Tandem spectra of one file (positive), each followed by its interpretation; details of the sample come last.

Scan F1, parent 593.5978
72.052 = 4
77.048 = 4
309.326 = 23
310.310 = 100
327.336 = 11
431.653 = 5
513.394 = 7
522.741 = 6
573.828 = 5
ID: Likely CCCCCCCCCCCCCCCCCC(=O)NCCNC(=O)CCCCCCCCCCCCCCCCC or a close isomer (C38H76N2O2, [M+H]+). Observed at 10.0 min.
Assigned peaks: m/z 327.336 C20H43N2O+ | m/z 310.310 C20H40NO+ | m/z 309.326 C20H41N2+
Chance of each structure for C38H76N2O2 [M+H]+: CCCCCCCCCCCCCCCCCC(=O)NCCNC(=O)CCCCCCCCCCCCCCCCC, p=0.73 | none of these, p=0.27

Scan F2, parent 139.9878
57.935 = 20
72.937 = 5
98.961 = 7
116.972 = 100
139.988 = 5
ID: Reads as inorganic or metal-containing ion. Observed at 10.1 min.

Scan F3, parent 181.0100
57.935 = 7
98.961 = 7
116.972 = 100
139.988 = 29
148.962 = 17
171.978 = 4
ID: Reads as inorganic or metal-containing ion. Observed at 10.0 min.

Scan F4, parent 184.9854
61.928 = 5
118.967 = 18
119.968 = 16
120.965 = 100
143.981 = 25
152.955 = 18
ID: Reads as inorganic or metal-containing ion. Observed at 10.0 min.

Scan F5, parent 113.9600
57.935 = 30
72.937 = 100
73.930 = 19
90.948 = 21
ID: Reads as inorganic or metal-containing ion. Observed at 9.9 min.

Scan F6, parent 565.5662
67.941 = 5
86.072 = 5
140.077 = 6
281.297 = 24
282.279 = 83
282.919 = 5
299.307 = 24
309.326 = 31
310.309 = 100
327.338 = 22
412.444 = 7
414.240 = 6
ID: Likely N-[2-(hexadecanoylamino)ethyl]octadecanamide, CCCCCCCCCCCCCCCCCC(=O)NCCNC(=O)CCCCCCCCCCCCCCC or a close isomer (C36H72N2O2, [M+H]+). Observed at 9.9 min.
Assigned peaks: m/z 327.338 C20H43N2O+ | m/z 310.309 C20H40NO+ | m/z 309.326 C20H41N2+ | m/z 299.307 C18H39N2O+ | m/z 282.279 C18H36NO+
Chance of each structure for C36H72N2O2 [M+H]+: N-[2-(hexadecanoylamino)ethyl]octadecanamide, CCCCCCCCCCCCCCCCCC(=O)NCCNC(=O)CCCCCCCCCCCCCCC, p=0.73 | none of these, p=0.27

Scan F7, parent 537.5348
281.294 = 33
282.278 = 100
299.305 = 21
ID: Likely N-[2-(hexadecanoylamino)ethyl]hexadecanamide, CCCCCCCCCCCCCCCC(=O)NCCNC(=O)CCCCCCCCCCCCCCC or a close isomer (C34H68N2O2, [M+H]+). Observed at 10.0 min.
Assigned peaks: m/z 299.305 C18H39N2O+ | m/z 282.278 C18H36NO+ | m/z 281.294 C18H37N2+
Chance of each structure for C34H68N2O2 [M+H]+: N-[2-(hexadecanoylamino)ethyl]hexadecanamide, CCCCCCCCCCCCCCCC(=O)NCCNC(=O)CCCCCCCCCCCCCCC, p=0.73 | 2-hexyl-N-[2-(2-hexyldecanoylamino)ethyl]decanamide, CCCCCCCCC(CCCCCC)C(=O)NCCNC(=O)C(CCCCCC)CCCCCCCC, p=0.04 | none of these, p=0.23

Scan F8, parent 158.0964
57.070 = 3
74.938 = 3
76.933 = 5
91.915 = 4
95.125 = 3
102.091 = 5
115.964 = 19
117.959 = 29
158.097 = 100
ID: Reads as inorganic or metal-containing ion. Observed at 9.9 min.

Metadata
Organism or sample type: Mus musculus
Acquired on: Q Exactive
This injection: strain: C57BL/6N; sleep: ad libitum; time: post stress; latitude and longitude as deposited: 42.06 N, 87.67 W; extract: methanol-water (1:1); treatment: BBS (control); method: C18 reverse phase, positive mode, Q Exactive; material: stool
Data set: ONR Primary - Stool
Keywords: sleep, GNPS, ONR, Stool, Metabolomics
Repository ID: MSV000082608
